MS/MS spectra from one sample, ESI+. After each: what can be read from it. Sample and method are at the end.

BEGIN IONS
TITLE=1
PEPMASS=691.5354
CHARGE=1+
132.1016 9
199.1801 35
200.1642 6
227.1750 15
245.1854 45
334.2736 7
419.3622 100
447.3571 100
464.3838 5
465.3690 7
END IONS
Peaks explained: 447.3571 C27H47N2O3+, 419.3622 C26H47N2O2+, 245.1854 C12H25N2O3+, 227.1750 C12H23N2O2+, 199.1801 C11H23N2O+, 132.1016 C6H14NO2+. Ion formula probably C39H71N4O6+. Confidence 0.54. Eluted at 12.2 min.

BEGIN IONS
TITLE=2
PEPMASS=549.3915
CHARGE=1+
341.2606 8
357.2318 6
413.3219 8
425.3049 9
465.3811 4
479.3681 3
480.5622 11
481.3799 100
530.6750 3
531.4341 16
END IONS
Ion formula probably C36H53O4+. This scan alone may not settle the call. Eluted at 12.2 min.

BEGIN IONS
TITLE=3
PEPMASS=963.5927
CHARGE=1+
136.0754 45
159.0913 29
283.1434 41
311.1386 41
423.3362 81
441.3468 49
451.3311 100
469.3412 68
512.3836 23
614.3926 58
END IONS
Small ions: 159.0913 C10H11N2+, 136.0754 C8H10NO+. Possible markers: 159.0913 (tryptophan immonium), 136.0754 (tyrosine immonium). Formula: undetermined. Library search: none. Eluted at 12.2 min.

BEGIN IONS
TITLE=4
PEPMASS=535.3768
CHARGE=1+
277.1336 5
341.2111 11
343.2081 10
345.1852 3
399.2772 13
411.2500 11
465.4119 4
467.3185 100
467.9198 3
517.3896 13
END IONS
Ion formula probably C35H51O4+. This scan alone may not settle the call. Eluted at 12.2 min.

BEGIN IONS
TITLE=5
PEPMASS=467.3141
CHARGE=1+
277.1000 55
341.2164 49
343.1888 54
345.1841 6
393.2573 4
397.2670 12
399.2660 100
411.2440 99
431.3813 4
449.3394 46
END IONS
Ion formula probably C30H43O4+. May be an in-source fragment. Some main peaks are unassigned, so the spectrum may be mixed. Eluted at 12.3 min.

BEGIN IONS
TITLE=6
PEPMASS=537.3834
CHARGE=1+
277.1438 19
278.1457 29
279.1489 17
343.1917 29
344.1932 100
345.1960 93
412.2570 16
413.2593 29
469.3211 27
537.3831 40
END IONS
Mass differences fit C5H8 to 469.3211. Ion formula probably C35H51O4+. The selected precursor is its M+2 isotope peak. Eluted at 12.3 min.

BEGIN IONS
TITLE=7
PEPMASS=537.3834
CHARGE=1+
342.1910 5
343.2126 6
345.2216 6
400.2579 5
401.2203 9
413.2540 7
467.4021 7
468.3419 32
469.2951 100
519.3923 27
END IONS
Ion formula probably C35H51O4+. The selected precursor is its M+2 isotope peak. Eluted at 12.3 min.

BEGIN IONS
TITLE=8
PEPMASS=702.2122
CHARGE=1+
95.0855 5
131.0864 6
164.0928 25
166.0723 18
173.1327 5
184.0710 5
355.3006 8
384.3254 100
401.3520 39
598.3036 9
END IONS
Small ions: 164.0928 C7H10N5+, 95.0855 C7H11+. Formula: undetermined. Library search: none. Eluted at 12.3 min.

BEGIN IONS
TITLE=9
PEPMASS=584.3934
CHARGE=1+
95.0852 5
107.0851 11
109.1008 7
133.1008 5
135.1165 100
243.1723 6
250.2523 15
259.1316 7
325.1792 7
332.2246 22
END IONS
Small ions: 135.1165 C10H15+, 133.1008 C10H13+, 109.1008 C8H13+, 107.0851 C8H11+, 95.0852 C7H11+. Formula: undetermined. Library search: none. Eluted at 12.3 min.

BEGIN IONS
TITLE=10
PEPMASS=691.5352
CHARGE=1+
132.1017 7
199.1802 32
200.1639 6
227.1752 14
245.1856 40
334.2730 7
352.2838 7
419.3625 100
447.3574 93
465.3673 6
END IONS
Peaks explained: 447.3574 C27H47N2O3+, 419.3625 C26H47N2O2+, 245.1856 C12H25N2O3+. Ion formula probably C39H71N4O6+. Confidence 0.54. Eluted at 12.3 min.

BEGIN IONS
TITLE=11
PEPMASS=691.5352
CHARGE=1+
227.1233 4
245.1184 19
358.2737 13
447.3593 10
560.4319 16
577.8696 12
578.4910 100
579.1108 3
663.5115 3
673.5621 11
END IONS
Reads as inorganic or metal-containing ion. This scan alone may not settle the call. Confidence 0.78. Eluted at 12.3 min.

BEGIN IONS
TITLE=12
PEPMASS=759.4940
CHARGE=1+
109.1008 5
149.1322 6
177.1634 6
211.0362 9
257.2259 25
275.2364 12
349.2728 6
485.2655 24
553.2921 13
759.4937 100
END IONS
Small ions: 149.1322 C11H17+, 109.1008 C8H13+. Tentative formulas, best first: C44H72O8P+, score 0.47. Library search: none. Eluted at 12.3 min.

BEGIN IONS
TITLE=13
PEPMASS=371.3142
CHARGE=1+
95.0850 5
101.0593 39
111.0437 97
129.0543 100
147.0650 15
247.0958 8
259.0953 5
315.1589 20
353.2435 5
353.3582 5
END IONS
Fragments: 129.0543 C6H9O3+, 111.0437 C6H7O2+, 101.0593 C5H9O2+. [M+H]+ of C22H42O4, probably Di(2-ethylhexyl) adipate, CCCCC(CC)COC(=O)CCCCC(=O)OCC(CC)CCCC. Likely class: Fatty Acyls. Confidence 0.73. Eluted at 12.4 min.
Chance of each structure for C22H42O4 [M+H]+: Di(2-ethylhexyl) adipate, CCCCC(CC)COC(=O)CCCCC(=O)OCC(CC)CCCC (73%); Dioctyl adipate, CCCCCCCCOC(=O)CCCCC(=O)OCCCCCCCC (7%); something else (20%)

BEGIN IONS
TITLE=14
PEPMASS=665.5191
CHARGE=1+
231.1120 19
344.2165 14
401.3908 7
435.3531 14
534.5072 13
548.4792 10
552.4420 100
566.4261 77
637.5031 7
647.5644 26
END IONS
Ion formula probably C37H69N4O6+. This scan alone may not settle the call. Eluted at 12.4 min.

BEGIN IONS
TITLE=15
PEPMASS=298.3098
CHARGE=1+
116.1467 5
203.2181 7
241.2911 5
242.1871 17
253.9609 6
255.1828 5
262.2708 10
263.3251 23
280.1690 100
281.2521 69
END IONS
Ion formula probably C19H40NO+. Eluted at 12.4 min.

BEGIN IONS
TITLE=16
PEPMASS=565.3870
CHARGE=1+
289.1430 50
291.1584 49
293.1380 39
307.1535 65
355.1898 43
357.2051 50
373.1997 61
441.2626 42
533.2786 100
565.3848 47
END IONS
Peaks explained: 373.1997 C22H29O5+, 307.1535 C17H23O5+. Ion C36H53O5+, likely [M+H]+ of C36H52O5; structure open. Likely class: Prenol lipids. Confidence 0.77. Eluted at 12.4 min.
Chance of each structure for C36H52O5 [M+H]+: CCC(C)C(=O)C12C(=O)C3=C(OC(C)(C)C4OC34)C(CC=C(C)C)(CC(CC=C(C)C)C1(C)CCC=C(C)C)C2=O (in silico) (10%); CCC(C)C(=O)C12C(=O)C3(CC=C(C)CCC=C(C)C)CC(C(C4OC4(C)C)C(CC=C(C)C)(C3=O)C1=O)C2(C)C (4%); something else (86%)

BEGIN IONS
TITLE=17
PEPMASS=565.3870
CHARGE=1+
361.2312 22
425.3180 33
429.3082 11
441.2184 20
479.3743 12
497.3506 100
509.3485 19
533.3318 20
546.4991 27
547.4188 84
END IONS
Ion formula probably C36H53O5+. This scan alone may not settle the call. Some main peaks are unassigned, so the spectrum may be mixed. Eluted at 12.4 min.

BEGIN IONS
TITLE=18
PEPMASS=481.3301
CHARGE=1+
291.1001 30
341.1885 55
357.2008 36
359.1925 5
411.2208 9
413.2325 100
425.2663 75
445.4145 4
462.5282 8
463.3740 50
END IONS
Ion formula probably C31H45O4+. This scan alone may not settle the call. Some main peaks are unassigned, so the spectrum may be mixed. Eluted at 12.4 min.

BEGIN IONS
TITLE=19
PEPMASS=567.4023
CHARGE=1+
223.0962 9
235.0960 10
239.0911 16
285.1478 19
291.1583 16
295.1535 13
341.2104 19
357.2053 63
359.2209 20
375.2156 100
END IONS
Peaks explained: 375.2156 C22H31O5+, 357.2053 C22H29O4+. Ion C36H55O5+, likely [M+H]+ of C36H54O5; structure open. Likely class: Prenol lipids. Confidence 0.90. Eluted at 12.4 min.
Chance of each structure for C36H54O5 [M+H]+: CCC(C)C(=O)C12C(=O)C3(CC=C(C)CCC=C(C)C)CC(CC(C(C)(C)O)C(CC=C(C)C)(C3=O)C1=O)C2(C)C (6%); CCC(C)C(=O)C1C(=O)C2(CC=C(C)C)OC(=O)C(CC=C(C)CCC=C(C)C)(CC(CC=C(C)C)C1(C)C)C2=O (4%); something else (90%)

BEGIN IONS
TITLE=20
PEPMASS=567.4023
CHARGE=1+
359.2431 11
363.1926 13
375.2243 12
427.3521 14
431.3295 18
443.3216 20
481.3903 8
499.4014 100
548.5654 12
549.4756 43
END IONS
Ion formula probably C36H55O5+. This scan alone may not settle the call. Some main peaks are unassigned, so the spectrum may be mixed. Eluted at 12.4 min.

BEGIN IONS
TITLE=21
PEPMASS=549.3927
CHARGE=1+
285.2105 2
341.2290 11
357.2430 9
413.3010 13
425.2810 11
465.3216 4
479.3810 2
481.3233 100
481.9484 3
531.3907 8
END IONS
Ion formula probably C36H53O4+. This scan alone may not settle the call. Some main peaks are unassigned, so the spectrum may be mixed. Eluted at 12.5 min.

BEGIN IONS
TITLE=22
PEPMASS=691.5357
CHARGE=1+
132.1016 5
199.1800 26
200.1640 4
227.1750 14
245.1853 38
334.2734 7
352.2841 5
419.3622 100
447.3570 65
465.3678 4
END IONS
Fragment formulas: 447.3570 C27H47N2O3+, 419.3622 C26H47N2O2+. Ion formula probably C39H71N4O6+. Confidence 0.54. Eluted at 12.5 min.

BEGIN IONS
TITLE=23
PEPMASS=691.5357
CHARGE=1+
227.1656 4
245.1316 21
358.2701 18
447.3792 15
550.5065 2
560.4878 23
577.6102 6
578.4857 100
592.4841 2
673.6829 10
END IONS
Reads as inorganic or metal-containing ion. This scan alone may not settle the call. Confidence 0.78. Eluted at 12.5 min.

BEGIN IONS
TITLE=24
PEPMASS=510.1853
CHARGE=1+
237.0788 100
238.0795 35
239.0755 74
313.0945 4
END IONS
Tentative formulas, best first: C17H36NO14S+, score 0.16. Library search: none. Eluted at 12.5 min.

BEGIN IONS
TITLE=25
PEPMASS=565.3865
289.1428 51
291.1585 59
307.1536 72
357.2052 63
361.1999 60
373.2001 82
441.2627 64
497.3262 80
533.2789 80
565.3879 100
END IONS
Assigned ions: 497.3262 C31H45O5+, 441.2627 C27H37O5+, 373.2001 C22H29O5+, 361.1999 C21H29O5+, 357.2052 C22H29O4+, 307.1536 C17H23O5+. Ion C36H53O5+, likely [M+H]+ of C36H52O5; structure open. Confidence 0.77. Eluted at 12.6 min.
Chance of each structure for C36H52O5 [M+H]+: CCC(C)C(=O)C12C(=O)C3=C(OC(C)(C)C4OC34)C(CC=C(C)C)(CC(CC=C(C)C)C1(C)CCC=C(C)C)C2=O (in silico) (10%); CCC(C)C(=O)C12C(=O)C3(CC=C(C)CCC=C(C)C)CC(C(C4OC4(C)C)C(CC=C(C)C)(C3=O)C1=O)C2(C)C (4%); something else (86%)

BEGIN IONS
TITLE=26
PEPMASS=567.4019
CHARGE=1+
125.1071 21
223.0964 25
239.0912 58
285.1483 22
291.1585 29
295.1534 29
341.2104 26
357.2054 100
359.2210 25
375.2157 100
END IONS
Fragments: 375.2157 C22H31O5+, 357.2054 C22H29O4+, 341.2104 C22H29O3+, 295.1534 C16H23O5+, 291.1585 C17H23O4+, 239.0912 C12H15O5+. Ion C36H55O5+, likely [M+H]+ of C36H54O5; structure open. Likely class: Prenol lipids. Confidence 0.90. Eluted at 12.6 min.
Chance of each structure for C36H54O5 [M+H]+: CCC(C)C(=O)C12C(=O)C3(CC=C(C)CCC=C(C)C)CC(CC(C(C)(C)O)C(CC=C(C)C)(C3=O)C1=O)C2(C)C (6%); CCC(C)C(=O)C1C(=O)C2(CC=C(C)C)OC(=O)C(CC=C(C)CCC=C(C)C)(CC(CC=C(C)C)C1(C)C)C2=O (4%); something else (90%)

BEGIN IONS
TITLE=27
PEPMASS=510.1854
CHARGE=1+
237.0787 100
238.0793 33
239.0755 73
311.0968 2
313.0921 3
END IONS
Tentative formulas, best first: C26H28N3O8+, score 0.39. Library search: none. Eluted at 12.7 min.

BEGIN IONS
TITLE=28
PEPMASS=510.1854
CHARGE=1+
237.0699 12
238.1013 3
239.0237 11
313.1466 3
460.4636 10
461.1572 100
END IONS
Tentative formulas, best first: C26H28N3O8+, score 0.12. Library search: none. Eluted at 12.7 min.

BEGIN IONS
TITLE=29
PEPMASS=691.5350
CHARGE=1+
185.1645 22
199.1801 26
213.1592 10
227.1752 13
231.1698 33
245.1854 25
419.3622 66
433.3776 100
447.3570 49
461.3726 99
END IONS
Reads as inorganic or metal-containing ion. This scan alone may not settle the call. Confidence 0.76. Eluted at 12.7 min.

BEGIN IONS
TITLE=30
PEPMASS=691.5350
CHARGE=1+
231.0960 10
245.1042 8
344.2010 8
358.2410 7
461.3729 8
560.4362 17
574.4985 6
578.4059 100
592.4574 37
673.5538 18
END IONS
Reads as inorganic or metal-containing ion. This scan alone may not settle the call. Confidence 0.76. Eluted at 12.7 min.

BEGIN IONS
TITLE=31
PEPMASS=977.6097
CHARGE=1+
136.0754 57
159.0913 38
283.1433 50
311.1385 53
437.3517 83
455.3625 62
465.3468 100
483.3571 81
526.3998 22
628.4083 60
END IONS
Small ions: 159.0913 C10H11N2+, 136.0754 C8H10NO+. Possible markers: 159.0913 (tryptophan immonium), 136.0754 (tyrosine immonium). Formula: undetermined. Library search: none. Eluted at 12.7 min.

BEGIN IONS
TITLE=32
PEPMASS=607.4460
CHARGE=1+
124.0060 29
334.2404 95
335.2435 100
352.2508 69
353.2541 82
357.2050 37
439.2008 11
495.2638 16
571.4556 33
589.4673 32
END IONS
Formula: undetermined. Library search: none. Eluted at 12.7 min.

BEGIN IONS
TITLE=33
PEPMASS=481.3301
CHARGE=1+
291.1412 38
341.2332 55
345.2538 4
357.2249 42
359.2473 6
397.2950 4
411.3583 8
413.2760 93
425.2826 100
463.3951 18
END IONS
Ion formula probably C31H45O4+. This scan alone may not settle the call. Some main peaks are unassigned, so the spectrum may be mixed. Eluted at 12.7 min.

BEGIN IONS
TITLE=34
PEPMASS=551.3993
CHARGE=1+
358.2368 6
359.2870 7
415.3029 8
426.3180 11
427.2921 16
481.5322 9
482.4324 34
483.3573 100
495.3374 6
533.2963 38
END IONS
Ion formula probably C36H53O4+. The selected precursor is its M+2 isotope peak. Eluted at 12.7 min.

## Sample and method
Source given for the study: soil microbial community
Mass spectrometer: LTQ Orbitrap Velos Pro
Preparation in this study: Soil extracted with MPLEx (chloroform/methanol/water); lipid layer analysed by reversed-phase LC-MS/MS (CSH C18, 34 min gradient) on an LTQ Orbitrap Velos Pro, positive mode, HCD and CID.
Time: 180 min after wet-up
Material: arid grassland soil
Treatment: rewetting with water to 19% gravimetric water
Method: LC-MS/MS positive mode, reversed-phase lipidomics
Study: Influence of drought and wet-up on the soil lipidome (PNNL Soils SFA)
Tags: soil lipidomics, drought, wet-up
